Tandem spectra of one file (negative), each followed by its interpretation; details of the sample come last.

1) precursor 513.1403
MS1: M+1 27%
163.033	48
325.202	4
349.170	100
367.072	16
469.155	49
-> Ion formula C26H25O11-; adduct and structure open. This scan alone may not settle the call. Some main peaks are unassigned, so the spectrum may be mixed. Eluted at 3521 s. Collision energy 35.

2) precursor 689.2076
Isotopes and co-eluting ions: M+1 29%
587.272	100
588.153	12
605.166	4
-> Ion formula probably C33H37O16-. This scan alone may not settle the call. Some main peaks are unassigned, so the spectrum may be mixed. Eluted at 3522 s. Collision energy 35.

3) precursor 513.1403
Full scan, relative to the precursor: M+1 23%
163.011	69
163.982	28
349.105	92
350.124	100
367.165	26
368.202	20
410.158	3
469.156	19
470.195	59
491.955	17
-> Ion formula C26H25O11-; adduct and structure open. This scan alone may not settle the call. Eluted at 3530 s. Collision energy 35.

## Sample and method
Listed for the study as a whole: Petroselinum crispum, blank sample
Instrument: LTQ-FT (Thermo Fisher Scientific)
Sample metadata: treatment: greenhouse grown, 15N labeled; organism: Petroselinum crispum; tissue: shoot; cultivar: Paramount
Title: LC-MS analysis of parsley
Accession: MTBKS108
